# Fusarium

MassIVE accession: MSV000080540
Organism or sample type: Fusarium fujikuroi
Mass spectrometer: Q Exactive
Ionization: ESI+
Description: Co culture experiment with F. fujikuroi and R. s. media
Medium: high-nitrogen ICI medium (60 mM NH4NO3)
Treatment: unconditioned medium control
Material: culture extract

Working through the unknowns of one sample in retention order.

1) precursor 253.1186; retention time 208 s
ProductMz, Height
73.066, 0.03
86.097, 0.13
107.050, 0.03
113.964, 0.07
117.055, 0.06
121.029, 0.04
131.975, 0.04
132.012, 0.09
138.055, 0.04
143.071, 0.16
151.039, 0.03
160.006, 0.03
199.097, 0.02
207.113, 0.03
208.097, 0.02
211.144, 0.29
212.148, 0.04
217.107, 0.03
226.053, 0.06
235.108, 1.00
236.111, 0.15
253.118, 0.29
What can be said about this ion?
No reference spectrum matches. Candidate ion formulas, none certain: C12H17N2O4+ (57% of fragment height). The first would be C12H16N2O4 as [M+H]+. Under C12H17N2O4+: fragments: 235.108 C12H15N2O3+, 117.055 C5H9O3+, 86.097 C5H12N+.

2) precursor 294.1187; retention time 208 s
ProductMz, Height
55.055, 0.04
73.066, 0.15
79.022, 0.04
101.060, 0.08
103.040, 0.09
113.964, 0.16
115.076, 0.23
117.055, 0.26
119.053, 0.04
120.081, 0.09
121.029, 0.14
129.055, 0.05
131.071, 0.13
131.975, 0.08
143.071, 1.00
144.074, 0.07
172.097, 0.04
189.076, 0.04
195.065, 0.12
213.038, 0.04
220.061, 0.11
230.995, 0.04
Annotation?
Ion formula probably C11H20NO8+. The call may need more than this one scan.
Fragment ions: 73.066 C4H9O+; 101.060 C5H9O2+; 103.040 C4H7O3+; 115.076 C6H11O2+; 117.055 C5H9O3+; 120.081 C8H10N+; 121.029 C7H5O2+; 129.055 C6H9O3+; 131.071 C6H11O3+; 172.097 C8H14NO3+; 189.076 C8H13O5+; 195.065 C10H11O4+ (loss of CH9NO4)

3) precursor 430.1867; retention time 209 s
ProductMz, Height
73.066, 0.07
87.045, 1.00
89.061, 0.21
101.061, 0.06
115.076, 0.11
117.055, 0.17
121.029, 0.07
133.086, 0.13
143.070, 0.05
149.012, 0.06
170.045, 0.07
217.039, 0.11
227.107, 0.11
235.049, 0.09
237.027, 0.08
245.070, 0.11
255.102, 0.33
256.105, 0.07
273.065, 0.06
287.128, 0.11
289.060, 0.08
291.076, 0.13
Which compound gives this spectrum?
Ion C23H28NO7+, likely [M+H]+ of C23H27NO7; structure open. This scan alone may not settle the call.
Fragment ions: 73.066 C4H9O+; 87.045 C4H7O2+; 89.061 C4H9O2+; 101.061 C5H9O2+; 115.076 C6H11O2+; 117.055 C5H9O3+; 121.029 C7H5O2+; 133.086 C6H13O3+; 170.045 C7H8NO4+; 227.107 C15H15O2+; 245.070 C13H11NO4+•; 255.102 C16H15O3+; 287.128 C17H19O4+; 291.076 C14H13NO6+•

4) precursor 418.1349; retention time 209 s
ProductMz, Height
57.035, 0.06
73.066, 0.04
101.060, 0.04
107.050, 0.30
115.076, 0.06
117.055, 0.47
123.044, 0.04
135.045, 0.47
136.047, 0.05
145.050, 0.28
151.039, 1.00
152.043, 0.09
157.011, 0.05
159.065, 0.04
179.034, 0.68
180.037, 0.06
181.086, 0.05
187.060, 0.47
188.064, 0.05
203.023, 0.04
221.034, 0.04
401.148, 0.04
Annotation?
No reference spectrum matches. No confident formula. Low-mass fragments fit 117.055 C5H9O3+, 115.076 C6H11O2+, 107.050 C7H7O+.

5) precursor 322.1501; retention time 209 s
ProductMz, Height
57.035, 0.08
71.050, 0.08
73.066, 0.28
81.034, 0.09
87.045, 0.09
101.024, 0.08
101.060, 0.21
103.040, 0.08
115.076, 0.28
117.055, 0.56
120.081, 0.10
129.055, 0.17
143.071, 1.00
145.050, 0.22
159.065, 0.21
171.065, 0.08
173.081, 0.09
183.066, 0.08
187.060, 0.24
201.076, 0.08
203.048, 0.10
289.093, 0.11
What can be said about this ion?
Ion formula probably C13H24NO8+.
Fragment ions: 57.035 C3H5O+; 71.050 C4H7O+; 73.066 C4H9O+; 81.034 C5H5O+; 87.045 C4H7O2+; 101.024 C4H5O3+; 101.060 C5H9O2+; 103.040 C4H7O3+; 115.076 C6H11O2+; 117.055 C5H9O3+; 129.055 C6H9O3+; 145.050 C6H9O4+; 159.065 C7H11O4+; 171.065 C8H11O4+; 173.081 C8H13O4+; 187.060 C8H11O5+; 201.076 C9H13O5+

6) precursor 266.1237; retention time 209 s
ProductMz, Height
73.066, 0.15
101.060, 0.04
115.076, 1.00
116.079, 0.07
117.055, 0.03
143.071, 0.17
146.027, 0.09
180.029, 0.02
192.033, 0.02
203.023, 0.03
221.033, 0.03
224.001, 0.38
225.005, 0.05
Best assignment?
Ion formula probably C10H20NO7+.
Fragment ions: 73.066 C4H9O+; 101.060 C5H9O2+; 115.076 C6H11O2+

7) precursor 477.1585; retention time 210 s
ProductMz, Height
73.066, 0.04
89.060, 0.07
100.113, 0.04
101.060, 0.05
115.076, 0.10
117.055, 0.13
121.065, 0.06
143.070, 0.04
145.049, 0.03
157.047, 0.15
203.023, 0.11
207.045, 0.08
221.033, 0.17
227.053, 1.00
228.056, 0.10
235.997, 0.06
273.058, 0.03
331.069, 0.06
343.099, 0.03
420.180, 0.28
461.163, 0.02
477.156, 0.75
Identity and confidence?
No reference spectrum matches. No confident formula. Low-mass fragments fit 117.055 C5H9O3+, 115.076 C6H11O2+, 89.060 C4H9O2+.

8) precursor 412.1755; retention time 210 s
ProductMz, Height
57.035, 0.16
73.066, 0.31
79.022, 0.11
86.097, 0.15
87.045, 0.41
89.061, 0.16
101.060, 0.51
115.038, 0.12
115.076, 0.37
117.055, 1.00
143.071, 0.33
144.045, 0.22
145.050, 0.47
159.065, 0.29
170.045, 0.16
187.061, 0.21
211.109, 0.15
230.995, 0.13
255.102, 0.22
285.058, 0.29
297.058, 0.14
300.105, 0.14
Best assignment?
Ion formula probably C23H26NO6+. This ion alone may not settle the call.
Fragment ions: 57.035 C3H5O+; 73.066 C4H9O+; 86.097 C5H12N+; 87.045 C4H7O2+; 101.060 C5H9O2+; 115.076 C6H11O2+; 117.055 C5H9O3+; 144.045 C9H6NO+; 145.050 C6H9O4+; 159.065 C7H11O4+; 170.045 C7H8NO4+; 187.061 C8H11O5+; 255.102 C16H15O3+

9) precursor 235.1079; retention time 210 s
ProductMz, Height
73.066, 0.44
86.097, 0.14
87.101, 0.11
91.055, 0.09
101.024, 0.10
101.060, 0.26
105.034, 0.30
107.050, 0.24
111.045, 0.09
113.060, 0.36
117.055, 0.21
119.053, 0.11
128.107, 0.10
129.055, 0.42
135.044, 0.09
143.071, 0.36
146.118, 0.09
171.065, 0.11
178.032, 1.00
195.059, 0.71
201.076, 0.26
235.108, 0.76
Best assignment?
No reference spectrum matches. No confident formula. Low-mass fragments fit 129.055 C6H9O3+, 117.055 C5H9O3+, 113.060 C6H9O2+, 111.045 C6H7O2+, 107.050 C7H7O+, 101.060 C5H9O2+, 101.024 C4H5O3+, 91.055 C7H7+, 86.097 C5H12N+.

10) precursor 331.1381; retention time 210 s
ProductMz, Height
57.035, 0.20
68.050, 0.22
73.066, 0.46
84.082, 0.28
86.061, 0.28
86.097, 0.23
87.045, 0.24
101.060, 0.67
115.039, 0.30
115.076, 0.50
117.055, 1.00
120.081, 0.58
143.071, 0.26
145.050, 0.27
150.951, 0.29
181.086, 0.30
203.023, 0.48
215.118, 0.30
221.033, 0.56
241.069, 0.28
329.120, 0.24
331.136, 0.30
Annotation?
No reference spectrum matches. No confident formula. Low-mass fragments fit 120.081 C8H10N+, 117.055 C5H9O3+, 115.076 C6H11O2+, 115.039 C5H7O3+, 101.060 C5H9O2+, 87.045 C4H7O2+, 86.097 C5H12N+, 86.061 C4H8NO+, 84.082 C5H10N+, 73.066 C4H9O+, 68.050 C4H6N+.

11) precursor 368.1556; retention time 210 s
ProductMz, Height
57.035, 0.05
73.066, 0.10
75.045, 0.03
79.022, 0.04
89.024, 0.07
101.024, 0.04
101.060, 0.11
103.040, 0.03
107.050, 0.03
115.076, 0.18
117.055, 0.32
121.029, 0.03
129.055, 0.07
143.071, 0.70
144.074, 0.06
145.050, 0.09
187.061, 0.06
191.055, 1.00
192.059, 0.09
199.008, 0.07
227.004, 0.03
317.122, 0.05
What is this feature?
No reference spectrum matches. No confident formula. Low-mass fragments fit 129.055 C6H9O3+, 117.055 C5H9O3+, 115.076 C6H11O2+, 101.060 C5H9O2+, 89.024 C3H5O3+, 73.066 C4H9O+.

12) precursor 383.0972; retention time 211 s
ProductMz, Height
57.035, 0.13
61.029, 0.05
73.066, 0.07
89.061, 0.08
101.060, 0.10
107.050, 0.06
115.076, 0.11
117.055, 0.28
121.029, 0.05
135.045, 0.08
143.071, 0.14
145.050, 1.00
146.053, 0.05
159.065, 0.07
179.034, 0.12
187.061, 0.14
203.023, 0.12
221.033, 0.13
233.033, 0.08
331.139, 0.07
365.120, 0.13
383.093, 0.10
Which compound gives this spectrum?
Ion formula probably C17H19O10+.
Fragment ions: 57.035 C3H5O+; 61.029 C2H5O2+; 73.066 C4H9O+; 89.061 C4H9O2+; 101.060 C5H9O2+; 107.050 C7H7O+; 115.076 C6H11O2+; 117.055 C5H9O3+; 121.029 C7H5O2+; 135.045 C8H7O2+; 145.050 C6H9O4+; 159.065 C7H11O4+; 179.034 C9H7O4+; 187.061 C8H11O5+

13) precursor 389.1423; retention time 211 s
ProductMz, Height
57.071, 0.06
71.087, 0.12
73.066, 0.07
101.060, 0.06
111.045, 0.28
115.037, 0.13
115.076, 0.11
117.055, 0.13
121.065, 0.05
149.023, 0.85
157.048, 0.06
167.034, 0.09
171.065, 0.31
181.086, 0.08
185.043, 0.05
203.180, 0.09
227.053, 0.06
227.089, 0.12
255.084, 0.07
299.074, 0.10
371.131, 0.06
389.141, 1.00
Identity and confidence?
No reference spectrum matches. Candidate ion formulas, none certain: C15H26NaO10+ (96% of fragment height); C21H25O5S+ (88% of fragment height). Low-mass fragments fit 121.065 C8H9O+, 117.055 C5H9O3+, 115.076 C6H11O2+, 111.045 C6H7O2+, 101.060 C5H9O2+, 73.066 C4H9O+, 71.087 C5H11+.

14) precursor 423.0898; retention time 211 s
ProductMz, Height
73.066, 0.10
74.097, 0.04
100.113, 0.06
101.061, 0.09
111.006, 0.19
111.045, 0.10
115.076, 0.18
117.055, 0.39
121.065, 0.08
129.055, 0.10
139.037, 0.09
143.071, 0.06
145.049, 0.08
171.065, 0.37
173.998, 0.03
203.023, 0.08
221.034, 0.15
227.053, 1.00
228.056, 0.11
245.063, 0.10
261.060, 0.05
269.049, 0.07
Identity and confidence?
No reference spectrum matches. No confident formula. Low-mass fragments fit 129.055 C6H9O3+, 121.065 C8H9O+, 117.055 C5H9O3+, 115.076 C6H11O2+, 111.045 C6H7O2+, 101.061 C5H9O2+, 100.113 C6H14N+.

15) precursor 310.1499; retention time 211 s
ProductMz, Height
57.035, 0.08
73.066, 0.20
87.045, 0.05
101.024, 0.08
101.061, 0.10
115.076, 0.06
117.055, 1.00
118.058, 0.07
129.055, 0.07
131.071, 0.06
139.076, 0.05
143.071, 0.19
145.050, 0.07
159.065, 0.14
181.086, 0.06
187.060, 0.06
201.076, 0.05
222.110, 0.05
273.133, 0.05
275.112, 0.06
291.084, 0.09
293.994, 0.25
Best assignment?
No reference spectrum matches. Candidate ion formulas, none certain: C12H24NO8+ (73% of fragment height). The first would be C12H20O8 as [M+NH4]+. Under C12H24NO8+: main product ions: 275.112 C12H19O7+, 201.076 C9H13O5+, 181.086 C10H13O3+, 159.065 C7H11O4+, 145.050 C6H9O4+, 139.076 C8H11O2+, 131.071 C6H11O3+, 129.055 C6H9O3+, 117.055 C5H9O3+, 115.076 C6H11O2+, 101.061 C5H9O2+, 101.024 C4H5O3+, 87.045 C4H7O2+, 73.066 C4H9O+, 57.035 C3H5O+.

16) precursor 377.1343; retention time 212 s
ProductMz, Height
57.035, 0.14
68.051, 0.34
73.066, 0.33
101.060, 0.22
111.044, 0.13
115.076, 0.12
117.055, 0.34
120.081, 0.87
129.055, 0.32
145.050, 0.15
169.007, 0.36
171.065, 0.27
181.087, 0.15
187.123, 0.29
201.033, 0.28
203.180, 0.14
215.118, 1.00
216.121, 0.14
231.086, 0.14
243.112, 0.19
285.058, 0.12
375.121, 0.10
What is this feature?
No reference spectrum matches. No confident formula. Low-mass fragments fit 129.055 C6H9O3+, 120.081 C8H10N+, 117.055 C5H9O3+, 115.076 C6H11O2+, 111.044 C6H7O2+, 101.060 C5H9O2+.

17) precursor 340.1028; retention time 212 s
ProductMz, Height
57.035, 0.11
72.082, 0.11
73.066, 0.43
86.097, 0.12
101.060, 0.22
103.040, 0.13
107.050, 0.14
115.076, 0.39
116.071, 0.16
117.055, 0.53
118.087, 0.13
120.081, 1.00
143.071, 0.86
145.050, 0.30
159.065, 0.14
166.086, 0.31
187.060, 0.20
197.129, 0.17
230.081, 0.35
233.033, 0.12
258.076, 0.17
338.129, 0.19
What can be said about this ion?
Ion formula probably C15H18NO8+.
Fragment ions: 57.035 C3H5O+; 72.082 C4H10N+; 73.066 C4H9O+; 86.097 C5H12N+; 101.060 C5H9O2+; 103.040 C4H7O3+; 107.050 C7H7O+; 115.076 C6H11O2+; 116.071 C5H10NO2+; 117.055 C5H9O3+; 118.087 C5H12NO2+; 120.081 C8H10N+; 145.050 C6H9O4+; 159.065 C7H11O4+; 166.086 C9H12NO2+; 187.060 C8H11O5+; 230.081 C13H12NO3+; 233.033 C11H7NO5+•; 258.076 C14H12NO4+ (loss of CH6O4)

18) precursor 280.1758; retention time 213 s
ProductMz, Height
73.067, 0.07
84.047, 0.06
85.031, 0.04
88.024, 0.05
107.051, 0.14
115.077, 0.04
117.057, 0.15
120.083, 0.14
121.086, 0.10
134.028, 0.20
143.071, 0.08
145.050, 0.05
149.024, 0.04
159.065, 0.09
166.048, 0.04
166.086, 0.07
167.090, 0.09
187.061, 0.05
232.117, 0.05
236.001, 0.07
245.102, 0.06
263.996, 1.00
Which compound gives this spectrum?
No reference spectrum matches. No confident formula. Low-mass fragments fit 121.086 C5H13O3+.

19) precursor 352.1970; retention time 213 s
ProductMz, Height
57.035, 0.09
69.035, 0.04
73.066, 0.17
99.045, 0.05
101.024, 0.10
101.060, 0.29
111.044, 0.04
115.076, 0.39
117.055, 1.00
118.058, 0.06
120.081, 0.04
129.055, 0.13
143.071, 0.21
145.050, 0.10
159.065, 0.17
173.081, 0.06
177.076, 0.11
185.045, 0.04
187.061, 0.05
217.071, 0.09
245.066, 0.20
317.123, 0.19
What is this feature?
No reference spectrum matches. Candidate ion formulas, none certain: C15H30NO8+ (72% of fragment height). Low-mass fragments fit 129.055 C6H9O3+, 117.055 C5H9O3+, 115.076 C6H11O2+, 101.060 C5H9O2+, 101.024 C4H5O3+, 99.045 C5H7O2+.

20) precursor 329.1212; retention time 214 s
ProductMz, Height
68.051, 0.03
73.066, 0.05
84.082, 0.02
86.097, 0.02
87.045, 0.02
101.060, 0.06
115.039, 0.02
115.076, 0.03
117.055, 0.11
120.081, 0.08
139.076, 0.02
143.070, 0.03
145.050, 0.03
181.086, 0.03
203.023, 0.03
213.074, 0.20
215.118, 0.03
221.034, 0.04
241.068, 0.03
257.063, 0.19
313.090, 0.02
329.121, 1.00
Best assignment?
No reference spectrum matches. No confident formula. Low-mass fragments fit 139.076 C8H11O2+, 120.081 C8H10N+, 117.055 C5H9O3+, 115.076 C6H11O2+, 115.039 C5H7O3+, 101.060 C5H9O2+, 87.045 C4H7O2+, 86.097 C5H12N+, 73.066 C4H9O+.

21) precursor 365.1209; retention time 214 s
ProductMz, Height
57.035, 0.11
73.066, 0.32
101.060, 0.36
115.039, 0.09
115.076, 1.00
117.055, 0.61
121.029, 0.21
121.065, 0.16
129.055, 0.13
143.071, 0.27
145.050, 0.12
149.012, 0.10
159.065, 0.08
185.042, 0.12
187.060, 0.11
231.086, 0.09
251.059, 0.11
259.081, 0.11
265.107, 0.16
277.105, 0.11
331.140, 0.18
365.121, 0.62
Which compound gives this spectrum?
Ion C16H22NaO8+, likely [M+Na]+ of C16H22O8; structure open.
Fragment ions: 57.035 C3H5O+; 73.066 C4H9O+; 101.060 C5H9O2+; 115.039 C5H7O3+; 115.076 C6H11O2+; 117.055 C5H9O3+; 121.029 C7H5O2+; 121.065 C8H9O+; 129.055 C6H9O3+; 145.050 C6H9O4+; 159.065 C7H11O4+; 185.042 C6H10NaO5+; 187.060 C8H11O5+; 259.081 C11H15O7+; 277.105 C13H18NaO5+ (loss of C3H4O3); 365.121 C16H22NaO8+ precursor

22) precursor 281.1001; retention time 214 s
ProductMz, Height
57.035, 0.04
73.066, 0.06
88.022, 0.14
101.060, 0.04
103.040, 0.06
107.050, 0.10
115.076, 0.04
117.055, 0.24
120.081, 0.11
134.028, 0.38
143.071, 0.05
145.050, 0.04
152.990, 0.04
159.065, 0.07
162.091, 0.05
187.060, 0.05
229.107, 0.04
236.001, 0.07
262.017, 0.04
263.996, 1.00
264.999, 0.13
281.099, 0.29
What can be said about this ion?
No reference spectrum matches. No confident formula. Low-mass fragments fit 120.081 C8H10N+, 117.055 C5H9O3+, 107.050 C7H7O+, 103.040 C4H7O3+.
